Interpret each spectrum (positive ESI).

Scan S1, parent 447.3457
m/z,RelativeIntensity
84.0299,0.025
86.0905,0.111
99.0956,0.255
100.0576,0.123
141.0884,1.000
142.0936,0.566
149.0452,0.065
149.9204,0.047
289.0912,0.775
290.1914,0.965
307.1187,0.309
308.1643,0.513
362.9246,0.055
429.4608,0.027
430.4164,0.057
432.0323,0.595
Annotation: Best ion formula, uncertain: C28H47O4+. This scan alone may not settle the call. Much of the strong signal is not assigned to this ion. Retention 904 s.

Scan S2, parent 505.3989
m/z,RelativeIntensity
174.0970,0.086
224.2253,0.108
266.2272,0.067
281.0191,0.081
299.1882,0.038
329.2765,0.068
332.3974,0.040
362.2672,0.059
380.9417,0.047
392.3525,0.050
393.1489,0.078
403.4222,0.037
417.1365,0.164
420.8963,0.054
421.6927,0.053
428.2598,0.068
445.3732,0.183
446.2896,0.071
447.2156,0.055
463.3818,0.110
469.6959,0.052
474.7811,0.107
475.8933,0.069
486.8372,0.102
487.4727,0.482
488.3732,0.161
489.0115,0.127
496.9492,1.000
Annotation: Reads as siloxane background ion. This scan alone may not settle the call. (p = 0.93). Retention 951 s.

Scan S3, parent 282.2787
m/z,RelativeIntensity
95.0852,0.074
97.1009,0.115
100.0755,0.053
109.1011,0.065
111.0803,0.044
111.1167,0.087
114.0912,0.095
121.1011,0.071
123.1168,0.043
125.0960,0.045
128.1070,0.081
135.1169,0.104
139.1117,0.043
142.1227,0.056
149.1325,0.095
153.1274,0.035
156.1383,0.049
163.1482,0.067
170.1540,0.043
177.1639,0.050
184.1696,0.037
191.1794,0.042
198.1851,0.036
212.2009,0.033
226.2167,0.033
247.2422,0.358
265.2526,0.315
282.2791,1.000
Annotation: A weak lead: FA 18:1 amide, C18H35NO, [M+H]+. (p = 0.61). Retention 929 s.
Assigned peaks: 95.0852 = C7H11+; 97.1009 = C7H13+; 100.0755 = C5H10NO+; 109.1011 = C8H13+; 111.0803 = C7H11O+; 111.1167 = C8H15+; 114.0912 = C6H12NO+; 121.1011 = C9H13+; 123.1168 = C9H15+; 125.0960 = C8H13O+; 128.1070 = C7H14NO+; 135.1169 = C10H15+; 139.1117 = C9H15O+; 142.1227 = C8H16NO+; 149.1325 = C11H17+; 153.1274 = C10H17O+; 156.1383 = C9H18NO+; 170.1540 = C10H20NO+; 184.1696 = C11H22NO+ (C7H14 lost); 198.1851 = C12H24NO+ (C6H12 lost); 212.2009 = C13H26NO+ (C5H10 lost); 226.2167 = C14H28NO+ (C4H8 lost); 247.2422 = C18H31+ (H2O + NH3 lost); 265.2526 = C18H33O+ (NH3 lost); 282.2791 = precursor

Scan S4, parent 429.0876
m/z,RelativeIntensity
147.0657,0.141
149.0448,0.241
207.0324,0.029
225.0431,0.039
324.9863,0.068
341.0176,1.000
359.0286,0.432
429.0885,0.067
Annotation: Reads as siloxane background ion. (p = 0.95). Retention 902 s.

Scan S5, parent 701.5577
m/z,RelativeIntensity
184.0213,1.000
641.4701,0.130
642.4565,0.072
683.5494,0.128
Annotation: Best ion formula, uncertain: C39H78N2O6P+. This scan alone may not settle the call. Much of the strong signal is not assigned to this ion. Retention 995 s.

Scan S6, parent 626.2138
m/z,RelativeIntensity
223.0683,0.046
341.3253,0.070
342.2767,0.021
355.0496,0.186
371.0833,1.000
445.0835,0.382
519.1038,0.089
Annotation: Reads as siloxane background ion. This scan alone may not settle the call. (p = 0.93). Retention 967 s.

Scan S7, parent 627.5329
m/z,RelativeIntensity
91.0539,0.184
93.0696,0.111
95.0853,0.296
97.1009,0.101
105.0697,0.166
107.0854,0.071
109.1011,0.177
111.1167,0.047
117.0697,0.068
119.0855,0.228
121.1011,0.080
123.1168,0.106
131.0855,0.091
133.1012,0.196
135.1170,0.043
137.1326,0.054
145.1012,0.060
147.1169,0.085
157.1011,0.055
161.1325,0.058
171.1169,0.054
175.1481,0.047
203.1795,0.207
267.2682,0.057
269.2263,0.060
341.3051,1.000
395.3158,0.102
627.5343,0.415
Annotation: Best ion formula, uncertain: C41H71O4+. Retention 1000 s.
Assigned peaks: 91.0539 = C7H7+; 93.0696 = C7H9+; 95.0853 = C7H11+; 97.1009 = C7H13+; 105.0697 = C8H9+; 107.0854 = C8H11+; 109.1011 = C8H13+; 111.1167 = C8H15+; 117.0697 = C9H9+; 119.0855 = C9H11+; 121.1011 = C9H13+; 123.1168 = C9H15+; 131.0855 = C10H11+; 133.1012 = C10H13+; 135.1170 = C10H15+; 137.1326 = C10H17+; 145.1012 = C11H13+; 147.1169 = C11H15+; 157.1011 = C12H13+; 161.1325 = C12H17+; 171.1169 = C13H15+; 175.1481 = C13H19+; 203.1795 = C15H23+; 267.2682 = C18H35O+; 269.2263 = C20H29+; 341.3051 = C21H41O3+; 395.3158 = C24H43O4+; 627.5343 = precursor

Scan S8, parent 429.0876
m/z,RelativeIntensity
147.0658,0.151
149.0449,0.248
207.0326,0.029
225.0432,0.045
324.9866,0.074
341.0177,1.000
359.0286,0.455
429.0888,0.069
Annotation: Reads as siloxane background ion. (p = 0.95). Retention 971 s.

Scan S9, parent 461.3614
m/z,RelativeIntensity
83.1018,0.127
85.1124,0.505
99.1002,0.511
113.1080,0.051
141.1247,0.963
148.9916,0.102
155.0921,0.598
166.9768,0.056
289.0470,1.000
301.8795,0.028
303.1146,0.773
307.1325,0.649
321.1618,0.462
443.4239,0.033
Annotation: Ion formula C29H49O4+; adduct and structure open. This scan alone may not settle the call. Much of the strong signal is not assigned to this ion. Retention 956 s.

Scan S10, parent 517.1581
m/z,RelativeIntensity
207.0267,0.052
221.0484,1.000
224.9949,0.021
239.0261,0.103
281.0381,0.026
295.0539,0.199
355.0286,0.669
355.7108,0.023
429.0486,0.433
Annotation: Reads as siloxane background ion. This scan alone may not settle the call. (p = 0.93). Retention 924 s.

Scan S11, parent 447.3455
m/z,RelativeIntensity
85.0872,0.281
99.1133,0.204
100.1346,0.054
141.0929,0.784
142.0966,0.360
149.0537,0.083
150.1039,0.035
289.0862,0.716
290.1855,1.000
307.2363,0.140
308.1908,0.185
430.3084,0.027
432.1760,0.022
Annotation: Best ion formula, uncertain: C28H47O4+. This scan alone may not settle the call. Much of the strong signal is not assigned to this ion. Retention 949 s.

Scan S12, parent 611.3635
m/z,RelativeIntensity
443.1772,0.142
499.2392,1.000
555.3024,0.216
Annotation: Best ion formula, uncertain: C40H52O3P+. Likely class: Benzene and substituted derivatives. (p = 0.66). Retention 939 s.
Candidates for C40H51O3P [M+H]+, with the chance of each: CC(C)(C)c1ccc(OP(Oc2ccc(-c3ccccc3)cc2)Oc2ccc(C(C)(C)C)cc2C(C)(C)C)c(C(C)(C)C)c1 (in silico) 0.10; other 0.90
Assigned peaks: 443.1772 = C28H28O3P+; 499.2392 = C32H36O3P+; 555.3024 = C36H44O3P+ (C4H8 lost)

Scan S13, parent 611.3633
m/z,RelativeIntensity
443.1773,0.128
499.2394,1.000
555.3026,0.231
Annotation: Best ion formula, uncertain: C40H52O3P+. (p = 0.66). Retention 983 s.
Candidates for C40H51O3P [M+H]+, with the chance of each: CC(C)(C)c1ccc(OP(Oc2ccc(-c3ccccc3)cc2)Oc2ccc(C(C)(C)C)cc2C(C)(C)C)c(C(C)(C)C)c1 (in silico) 0.10; other 0.90
Assigned peaks: 443.1773 = C28H28O3P+; 499.2394 = C32H36O3P+; 555.3026 = C36H44O3P+ (C4H8 lost)

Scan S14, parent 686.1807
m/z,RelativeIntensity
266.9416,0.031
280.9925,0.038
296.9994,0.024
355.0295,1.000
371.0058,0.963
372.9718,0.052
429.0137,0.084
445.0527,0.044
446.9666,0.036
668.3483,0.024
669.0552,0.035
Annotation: Reads as siloxane background ion. This scan alone may not settle the call. (p = 0.93). Retention 961 s.

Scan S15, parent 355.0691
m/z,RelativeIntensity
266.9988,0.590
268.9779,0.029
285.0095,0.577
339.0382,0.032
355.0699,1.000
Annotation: Reads as siloxane background ion. (p = 0.95). Retention 903 s.

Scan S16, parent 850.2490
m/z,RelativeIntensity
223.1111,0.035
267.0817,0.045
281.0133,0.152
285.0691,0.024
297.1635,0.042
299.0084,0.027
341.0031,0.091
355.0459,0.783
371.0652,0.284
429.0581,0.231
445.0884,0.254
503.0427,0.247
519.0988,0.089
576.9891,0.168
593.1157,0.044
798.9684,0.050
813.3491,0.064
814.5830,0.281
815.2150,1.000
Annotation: Reads as siloxane background ion. This scan alone may not settle the call. (p = 0.93). Retention 943 s.

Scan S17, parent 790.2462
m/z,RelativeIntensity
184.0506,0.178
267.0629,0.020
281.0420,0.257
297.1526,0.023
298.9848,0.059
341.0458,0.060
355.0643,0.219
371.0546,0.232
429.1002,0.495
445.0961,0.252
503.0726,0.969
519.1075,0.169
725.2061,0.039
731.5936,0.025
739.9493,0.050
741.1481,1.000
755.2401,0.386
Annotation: Reads as siloxane background ion. This scan alone may not settle the call. (p = 0.93). Retention 1016 s.

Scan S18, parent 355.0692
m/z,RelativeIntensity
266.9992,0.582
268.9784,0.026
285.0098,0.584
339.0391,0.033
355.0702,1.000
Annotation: Reads as siloxane background ion. (p = 0.95). Retention 936 s.

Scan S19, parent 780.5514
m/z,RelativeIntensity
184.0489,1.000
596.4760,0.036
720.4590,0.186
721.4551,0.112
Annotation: Best ion formula, uncertain: C44H79NO8P+. Likely class: Glycerophospholipids. (p = 0.81). Retention 1011 s.

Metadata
Species: Homo sapiens
Preparation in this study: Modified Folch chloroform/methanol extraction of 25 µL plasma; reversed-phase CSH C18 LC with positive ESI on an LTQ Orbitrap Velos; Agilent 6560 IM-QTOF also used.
This injection: extract: modified Folch chloroform/methanol; method: LC-MS positive mode, Orbitrap Velos, CSH column; material: plasma
Study: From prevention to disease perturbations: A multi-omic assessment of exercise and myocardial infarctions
